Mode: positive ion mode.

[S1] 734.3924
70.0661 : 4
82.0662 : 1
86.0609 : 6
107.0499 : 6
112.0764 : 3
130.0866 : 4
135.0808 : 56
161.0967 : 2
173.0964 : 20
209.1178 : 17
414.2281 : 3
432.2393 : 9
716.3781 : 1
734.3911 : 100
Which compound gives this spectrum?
Ranked ion formulas (unconfirmed): C42H56NO10+ (96% of fragment height); C35H60NO15+ (93% of fragment height). Low-mass fragments fit 86.0609 C4H8NO+, 70.0661 C4H8N+. RT = 149 s

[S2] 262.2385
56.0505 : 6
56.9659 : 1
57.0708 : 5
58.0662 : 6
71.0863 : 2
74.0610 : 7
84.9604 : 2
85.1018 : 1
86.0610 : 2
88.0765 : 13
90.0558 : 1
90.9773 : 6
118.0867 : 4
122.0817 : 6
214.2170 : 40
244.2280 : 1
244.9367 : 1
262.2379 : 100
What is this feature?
Tentatively N,N-bis(2-hydroxyethyl)decan-1-amine oxide, CCCCCCCCCC[N+]([O-])(CCO)CCO or a related isomer (C14H31NO3, [M+H]+). RT = 143 s.
Fragment ions: 56.0505: C3H6N+; 57.0708: C4H9+; 58.0662: C3H8N+; 71.0863: C5H11+ loss of C9H21NO3; 74.0610: C3H8NO+ loss of C11H24O2; 86.0610: C4H8NO+ loss of C10H24O2; 88.0765: C4H10NO+ loss of C10H22O2; 118.0867: C5H12NO2+ loss of C9H20O; 122.0817: C4H12NO3+ loss of C10H20; 214.2170: C13H28NO+ loss of CH4O2; 262.2379: C14H32NO3+ (precursor)
Possible structures for C14H31NO3 [M+H]+ (probability): 0.63 N,N-bis(2-hydroxyethyl)decan-1-amine oxide, CCCCCCCCCC[N+]([O-])(CCO)CCO; 0.37 other

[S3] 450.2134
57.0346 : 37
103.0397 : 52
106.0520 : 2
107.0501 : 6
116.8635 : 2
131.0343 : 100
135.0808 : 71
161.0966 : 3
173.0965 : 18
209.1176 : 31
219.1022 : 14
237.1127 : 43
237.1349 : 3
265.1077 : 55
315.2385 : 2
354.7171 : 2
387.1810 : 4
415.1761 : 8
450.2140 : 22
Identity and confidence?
Ranked ion formulas (unconfirmed): C23H32NO8+ (92% of fragment height). Low-mass fragments fit 103.0397 C4H7O3+, 57.0346 C3H5O+. RT = 167 s

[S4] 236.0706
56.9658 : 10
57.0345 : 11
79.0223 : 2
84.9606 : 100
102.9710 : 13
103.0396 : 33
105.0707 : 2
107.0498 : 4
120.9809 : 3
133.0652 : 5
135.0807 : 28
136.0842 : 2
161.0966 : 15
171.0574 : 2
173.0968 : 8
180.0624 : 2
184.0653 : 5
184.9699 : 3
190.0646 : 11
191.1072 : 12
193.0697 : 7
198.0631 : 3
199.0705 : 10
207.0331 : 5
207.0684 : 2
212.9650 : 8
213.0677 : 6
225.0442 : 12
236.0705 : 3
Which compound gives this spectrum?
Neutral losses: CH2O2 to 190.0646. Low-mass fragments fit 103.0396 C4H7O3+, 57.0345 C3H5O+. RT = 161 s

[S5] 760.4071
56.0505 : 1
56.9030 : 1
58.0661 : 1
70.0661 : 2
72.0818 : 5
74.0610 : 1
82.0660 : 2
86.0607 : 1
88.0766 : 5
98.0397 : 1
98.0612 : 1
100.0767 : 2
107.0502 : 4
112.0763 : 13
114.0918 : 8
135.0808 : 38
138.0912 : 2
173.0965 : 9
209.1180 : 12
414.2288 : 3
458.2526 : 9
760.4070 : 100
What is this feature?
Low-mass fragments fit 88.0766 C4H10NO+, 72.0818 C4H10N+, 70.0661 C4H8N+. RT = 159 s

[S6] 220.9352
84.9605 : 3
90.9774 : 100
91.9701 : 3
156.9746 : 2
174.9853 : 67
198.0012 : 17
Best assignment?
Reads as inorganic or metal-containing ion. RT = 144 s

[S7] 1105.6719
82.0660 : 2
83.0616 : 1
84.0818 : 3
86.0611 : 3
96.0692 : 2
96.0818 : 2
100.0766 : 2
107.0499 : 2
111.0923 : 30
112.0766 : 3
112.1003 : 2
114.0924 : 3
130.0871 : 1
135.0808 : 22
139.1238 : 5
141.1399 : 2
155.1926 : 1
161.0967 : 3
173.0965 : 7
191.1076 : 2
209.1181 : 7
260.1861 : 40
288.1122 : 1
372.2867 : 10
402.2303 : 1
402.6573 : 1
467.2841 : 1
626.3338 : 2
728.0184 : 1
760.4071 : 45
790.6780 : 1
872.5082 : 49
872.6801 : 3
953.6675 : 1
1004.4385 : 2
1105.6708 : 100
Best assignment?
Low-mass fragments fit 139.1238 C8H15N2+, 111.0923 C6H11N2+, 86.0611 C4H8NO+, 84.0818 C5H10N+. RT = 141 s

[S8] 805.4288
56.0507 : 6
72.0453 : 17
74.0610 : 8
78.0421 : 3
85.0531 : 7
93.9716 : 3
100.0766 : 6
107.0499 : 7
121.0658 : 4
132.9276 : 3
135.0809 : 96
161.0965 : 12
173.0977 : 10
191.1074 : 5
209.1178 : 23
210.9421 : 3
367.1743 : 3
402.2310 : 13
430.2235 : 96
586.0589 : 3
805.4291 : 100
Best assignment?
Best ion formula, uncertain: C46H57N6O7+. RT = 144 s.
Fragment ions: 56.0507: C3H6N+; 72.0453: C3H6NO+; 74.0610: C3H8NO+; 100.0766: C5H10NO+; 107.0499: C7H7O+; 135.0809: C9H11O+; 161.0965: C11H13O+; 173.0977: C12H13O+; 191.1074: C12H15O2+; 209.1178: C12H17O3+; 805.4291: C46H57N6O7+ (precursor)
Possible structures for C46H53N5O7 [M+NH4]+ (probability): 0.16 CN(CCNCC(O)c1ccc(O)c2[nH]c(=O)ccc12)C(=O)CCOCCc1ccc(CN2CC3CC(OC(=O)Nc4ccccc4-c4ccccc4)CC3C2)cc1; 0.06 CN(CCNCC(O)c1ccc(O)c2[nH]c(=O)ccc12)C(=O)CCOCCc1cccc(CN2CC3CC(OC(=O)Nc4ccccc4-c4ccccc4)CC3C2)c1; 0.78 other

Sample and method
Instrument: LTQ Orbitrap
Study design: A library of pure natural compounds isolated from plants by a pharmaceutical company was analysed by LC-MS/MS to build reference spectra. Each run is a different standard; there is no experimental comparison.
Preparation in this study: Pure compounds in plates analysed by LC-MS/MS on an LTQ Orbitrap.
This injection: run type: standard; method: LTQ Orbitrap, LC-MS/MS; material: pure plant-derived natural compounds
Project: MSMS-Chooser-[PF076-STDS-01]
